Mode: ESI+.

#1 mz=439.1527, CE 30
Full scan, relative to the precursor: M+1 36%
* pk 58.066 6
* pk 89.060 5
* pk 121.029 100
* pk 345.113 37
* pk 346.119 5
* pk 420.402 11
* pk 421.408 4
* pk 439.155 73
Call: Small ions: 89.060 C4H9O2+. Formula candidates: C20H27N2O7S+ 0.13. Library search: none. It comes off at 962 s.

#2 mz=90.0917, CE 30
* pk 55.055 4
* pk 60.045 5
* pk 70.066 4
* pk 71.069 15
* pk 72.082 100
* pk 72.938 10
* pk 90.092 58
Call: Ion C4H12NO+, likely [M+H]+ of C4H11NO; structure open. Confidence 0.79. It comes off at 1310 s.
Annotated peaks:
- m/z 90.092 precursor
- m/z 72.082 C4H10N+ (H2O lost)
- m/z 60.045 C2H6NO+ (C2H6 lost)
- m/z 55.055 C4H7+ (H2O + NH3 lost)
Ranked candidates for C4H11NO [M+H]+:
- Dimethylethanolamine, CN(C)CCO: 0.34
- 2-(ethylamino)ethanol, CCNCCO: 0.04
- other: 0.62

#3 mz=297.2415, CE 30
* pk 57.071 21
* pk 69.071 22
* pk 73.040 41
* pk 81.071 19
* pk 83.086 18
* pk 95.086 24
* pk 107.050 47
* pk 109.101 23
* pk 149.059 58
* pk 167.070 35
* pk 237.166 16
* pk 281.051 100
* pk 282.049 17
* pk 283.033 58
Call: Composition C18H33O3+; not identified further. The spectrum may be mixed. It comes off at 935 s.

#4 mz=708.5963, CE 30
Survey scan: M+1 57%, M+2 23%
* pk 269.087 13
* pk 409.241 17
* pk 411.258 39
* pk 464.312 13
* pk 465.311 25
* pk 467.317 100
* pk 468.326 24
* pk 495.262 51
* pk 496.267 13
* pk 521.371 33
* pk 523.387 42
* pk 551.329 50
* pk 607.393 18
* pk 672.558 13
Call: No confident formula. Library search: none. It comes off at 1088 s.

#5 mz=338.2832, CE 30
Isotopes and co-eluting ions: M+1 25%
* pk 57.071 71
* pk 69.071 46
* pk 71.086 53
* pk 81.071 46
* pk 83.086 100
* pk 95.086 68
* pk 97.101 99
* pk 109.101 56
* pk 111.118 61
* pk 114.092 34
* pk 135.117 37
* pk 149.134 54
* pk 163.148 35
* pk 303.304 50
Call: Small ions: 163.148 C12H19+, 135.117 C10H15+, 114.092 C6H12NO+, 111.118 C8H15+, 109.101 C8H13+, 97.101 C7H13+, 95.086 C7H11+, 83.086 C6H11+, 81.071 C6H9+, 71.086 C5H11+, 69.071 C5H9+. No confident formula. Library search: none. It comes off at 887 s.

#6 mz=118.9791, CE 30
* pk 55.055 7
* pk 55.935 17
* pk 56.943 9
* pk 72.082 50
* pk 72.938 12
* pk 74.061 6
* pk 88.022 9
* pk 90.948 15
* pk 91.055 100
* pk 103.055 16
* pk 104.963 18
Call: Likely inorganic or metal-containing ion. This scan alone may not settle the call. Confidence 0.78. It comes off at 475 s.

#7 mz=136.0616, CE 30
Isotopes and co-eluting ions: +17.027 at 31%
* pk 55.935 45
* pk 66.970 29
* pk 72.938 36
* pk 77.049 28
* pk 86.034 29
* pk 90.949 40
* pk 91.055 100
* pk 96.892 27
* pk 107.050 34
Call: Ion formula probably C5H6N5+. Possibly formed in the source. It comes off at 1768 s.

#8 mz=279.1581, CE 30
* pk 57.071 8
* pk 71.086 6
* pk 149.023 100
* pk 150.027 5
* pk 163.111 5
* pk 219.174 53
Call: Ion C16H23O4+, likely [M+H]+ of C16H22O4; structure open. Confidence 0.86. It comes off at 1043 s.
Annotated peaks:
- m/z 149.023 C8H5O3+ (C8H18O lost)
- m/z 71.086 C5H11+
- m/z 57.071 C4H9+
Ranked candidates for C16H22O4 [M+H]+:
- Octyl hydrogen phthalate, CCCCCCCCOC(=O)c1ccccc1C(=O)O: 0.19
- Diisobutyl phthalate, CC(C)COC(=O)c1ccccc1C(=O)OCC(C)C: 0.12
- MEHP, CCCCC(CC)COC(=O)c1ccccc1C(=O)O: 0.08
- Dibutyl phthalate, CCCCOC(=O)c1ccccc1C(=O)OCCCC: 0.07
- other: 0.54

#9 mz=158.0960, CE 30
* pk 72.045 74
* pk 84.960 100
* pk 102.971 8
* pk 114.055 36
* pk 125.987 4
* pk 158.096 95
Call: No confident formula. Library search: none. It comes off at 639 s.

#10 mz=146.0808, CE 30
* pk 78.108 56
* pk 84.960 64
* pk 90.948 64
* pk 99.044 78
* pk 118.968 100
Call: Composition C6H12NO3+; not identified further. Some main peaks are unassigned, so the spectrum may be mixed. It comes off at 1293 s.

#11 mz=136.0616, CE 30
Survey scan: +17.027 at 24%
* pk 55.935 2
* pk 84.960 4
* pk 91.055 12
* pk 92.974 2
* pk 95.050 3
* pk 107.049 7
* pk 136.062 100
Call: Ion formula probably C5H6N5+. Possibly formed in the source. It comes off at 1319 s.

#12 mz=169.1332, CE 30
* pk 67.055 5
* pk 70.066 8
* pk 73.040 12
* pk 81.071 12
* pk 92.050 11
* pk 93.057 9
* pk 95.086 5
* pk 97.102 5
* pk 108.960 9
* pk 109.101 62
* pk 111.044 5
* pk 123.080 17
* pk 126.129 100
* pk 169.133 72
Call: Ion C9H17N2O+, likely [M+H]+ of C9H16N2O; structure open. Confidence 0.83. It comes off at 636 s.
Annotated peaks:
- m/z 169.133 precursor
- m/z 126.129 C8H16N+ (HNCO lost)
- m/z 123.080 C8H11O+ (CH6N2 lost)
- m/z 109.101 C8H13+ (CH4N2O lost)
- m/z 97.102 C7H13+ (C2H4N2O lost)
- m/z 95.086 C7H11+ (C2H6N2O lost)
- m/z 92.050 C6H6N+ (C3H11NO lost)
- m/z 81.071 C6H9+ (C3H8N2O lost)
- m/z 73.040 C2H5N2O+ (C7H12 lost)
- m/z 70.066 C4H8N+ (C5H9NO lost)
- m/z 67.055 C5H7+ (C4H10N2O lost)

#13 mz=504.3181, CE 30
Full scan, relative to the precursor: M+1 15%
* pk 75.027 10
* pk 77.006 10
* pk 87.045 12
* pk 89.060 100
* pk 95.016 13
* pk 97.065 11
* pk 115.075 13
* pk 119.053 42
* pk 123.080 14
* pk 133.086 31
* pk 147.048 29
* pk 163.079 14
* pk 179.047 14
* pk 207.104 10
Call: Small ions: 133.086 C6H13O3+, 97.065 C6H9O+, 89.060 C4H9O2+. No confident formula. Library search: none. It comes off at 700 s.

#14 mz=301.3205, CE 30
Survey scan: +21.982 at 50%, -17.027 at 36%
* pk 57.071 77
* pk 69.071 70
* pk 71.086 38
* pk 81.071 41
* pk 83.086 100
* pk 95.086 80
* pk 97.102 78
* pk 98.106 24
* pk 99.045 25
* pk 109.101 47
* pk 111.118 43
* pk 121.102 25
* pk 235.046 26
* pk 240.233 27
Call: Small ions: 97.102 C7H13+, 95.086 C7H11+, 83.086 C6H11+, 81.071 C6H9+, 71.086 C5H11+, 69.071 C5H9+. No confident formula. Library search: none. It comes off at 1074 s.

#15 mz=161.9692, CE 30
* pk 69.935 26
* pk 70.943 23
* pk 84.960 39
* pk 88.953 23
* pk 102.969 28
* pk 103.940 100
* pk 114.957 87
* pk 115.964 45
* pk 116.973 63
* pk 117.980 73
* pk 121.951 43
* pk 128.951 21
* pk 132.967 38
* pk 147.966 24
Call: Likely inorganic or metal-containing ion. Confidence 0.80. It comes off at 1256 s.

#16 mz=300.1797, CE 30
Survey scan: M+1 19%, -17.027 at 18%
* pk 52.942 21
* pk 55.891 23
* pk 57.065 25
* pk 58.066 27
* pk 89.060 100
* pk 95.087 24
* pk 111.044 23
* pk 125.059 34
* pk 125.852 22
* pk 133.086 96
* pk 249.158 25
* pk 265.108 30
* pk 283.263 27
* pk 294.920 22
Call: Ion formula probably C15H26NO5+. Confidence 0.89. It comes off at 458 s.
Annotated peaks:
- m/z 133.086 C6H13O3+ (C9H13NO2 lost)
- m/z 125.059 C7H9O2+ (C8H17NO3 lost)
- m/z 111.044 C6H7O2+ (C9H19NO3 lost)
- m/z 89.060 C4H9O2+
- m/z 58.066 C3H8N+
Ranked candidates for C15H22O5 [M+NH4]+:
- COC(CC1OC1C(O)COCc1ccccc1)OC: 0.11
- 2-phenyl-1,3,6,9,12-pentaoxacyclotetradecane, c1ccc(C2OCCOCCOCCOCCO2)cc1: 0.05
- other: 0.84

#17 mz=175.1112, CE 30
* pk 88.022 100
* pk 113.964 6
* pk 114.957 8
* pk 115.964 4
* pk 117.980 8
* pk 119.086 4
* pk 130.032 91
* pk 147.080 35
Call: Ion formula probably C12H15O+. The call may need more than this one scan. Some main peaks are unassigned, so the spectrum may be mixed. It comes off at 747 s.

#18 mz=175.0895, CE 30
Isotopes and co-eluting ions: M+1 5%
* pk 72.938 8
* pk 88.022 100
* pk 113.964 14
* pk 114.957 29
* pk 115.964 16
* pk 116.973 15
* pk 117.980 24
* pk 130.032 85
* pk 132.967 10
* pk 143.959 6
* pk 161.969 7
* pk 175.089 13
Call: [M+H]+ of C7H14N2OS; best candidate, uncertain: N,N-dimethylmorpholine-4-carbothioamide, CN(C)C(=S)N1CCOCC1. Confidence 0.54. It comes off at 948 s.
Annotated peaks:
- m/z 175.089 precursor
- m/z 130.032 C5H8NOS+ (C2H7N lost)
- m/z 88.022 C3H6NS+ (C4H9NO lost)
Ranked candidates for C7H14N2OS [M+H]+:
- N,N-dimethylmorpholine-4-carbothioamide, CN(C)C(=S)N1CCOCC1: 0.54
- other: 0.46

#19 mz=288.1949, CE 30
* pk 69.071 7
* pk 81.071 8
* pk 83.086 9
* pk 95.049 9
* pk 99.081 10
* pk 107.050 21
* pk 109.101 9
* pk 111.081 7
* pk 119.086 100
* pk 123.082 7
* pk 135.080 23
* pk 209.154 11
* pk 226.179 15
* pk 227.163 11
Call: Ion C18H26NO2+, likely [M+NH4]+ of C18H22O2; structure open. Confidence 0.89. It comes off at 821 s.
Annotated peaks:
- m/z 209.154 C13H21O2+ (C5H5N lost)
- m/z 135.080 C9H11O+ (C9H15NO lost)
- m/z 123.082 C8H11O+ (C10H15NO lost)
- m/z 119.086 C9H11+ (C9H15NO2 lost)
- m/z 111.081 C7H11O+ (C11H15NO lost)
- m/z 109.101 C8H13+ (C10H13NO2 lost)
- m/z 107.050 C7H7O+ (C11H19NO lost)
- m/z 99.081 C6H11O+ (C12H15NO lost)
- m/z 95.049 C6H7O+ (C12H19NO lost)
- m/z 83.086 C6H11+
- m/z 81.071 C6H9+
- m/z 69.071 C5H9+
Ranked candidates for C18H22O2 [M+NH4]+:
- Dicumyl peroxide, CC(C)(OOC(C)(C)c1ccccc1)c1ccccc1: 0.12
- other: 0.88

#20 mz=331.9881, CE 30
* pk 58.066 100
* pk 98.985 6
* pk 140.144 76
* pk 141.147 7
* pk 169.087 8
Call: No confident formula. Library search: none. The spectrum may be mixed. It comes off at 486 s.

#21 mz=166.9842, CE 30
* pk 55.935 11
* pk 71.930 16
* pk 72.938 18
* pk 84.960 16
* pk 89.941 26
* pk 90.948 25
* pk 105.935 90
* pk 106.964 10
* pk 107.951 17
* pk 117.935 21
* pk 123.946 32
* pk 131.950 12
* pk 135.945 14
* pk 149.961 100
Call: Likely inorganic or metal-containing ion. Confidence 0.80. It comes off at 1580 s.

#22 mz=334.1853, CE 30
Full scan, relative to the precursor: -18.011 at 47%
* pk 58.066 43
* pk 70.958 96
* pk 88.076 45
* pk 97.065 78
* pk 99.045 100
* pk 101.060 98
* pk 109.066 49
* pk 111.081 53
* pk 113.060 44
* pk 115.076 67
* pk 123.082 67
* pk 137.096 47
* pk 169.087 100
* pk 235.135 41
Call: Ion formula probably C15H28NO7+. Confidence 0.61. It comes off at 496 s.
Annotated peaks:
- m/z 169.087 C9H13O3+ (C6H15NO4 lost)
- m/z 137.096 C9H13O+ (C6H15NO6 lost)
- m/z 123.082 C8H11O+
- m/z 115.076 C6H11O2+
- m/z 113.060 C6H9O2+
- m/z 111.081 C7H11O+
- m/z 109.066 C7H9O+
- m/z 101.060 C5H9O2+
- m/z 99.045 C5H7O2+
- m/z 97.065 C6H9O+
- m/z 88.076 C4H10NO+
- m/z 58.066 C3H8N+

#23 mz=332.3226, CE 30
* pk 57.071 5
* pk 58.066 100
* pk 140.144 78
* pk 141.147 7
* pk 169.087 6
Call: No confident formula. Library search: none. The spectrum may be mixed. It comes off at 488 s.

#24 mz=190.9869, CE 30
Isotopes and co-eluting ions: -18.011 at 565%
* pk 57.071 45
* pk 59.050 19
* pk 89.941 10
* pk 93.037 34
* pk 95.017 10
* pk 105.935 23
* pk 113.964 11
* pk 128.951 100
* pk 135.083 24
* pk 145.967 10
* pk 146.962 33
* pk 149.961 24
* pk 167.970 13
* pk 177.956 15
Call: Likely inorganic or metal-containing ion. Confidence 0.80. It comes off at 1328 s.

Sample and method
Sample origin: Homo sapiens
MS platform: Agilent 6545 QTOF
Strain: MDA-MB-231
Extract: 80% methanol
Genotype: control (empty vector)
Material: breast cancer cells
This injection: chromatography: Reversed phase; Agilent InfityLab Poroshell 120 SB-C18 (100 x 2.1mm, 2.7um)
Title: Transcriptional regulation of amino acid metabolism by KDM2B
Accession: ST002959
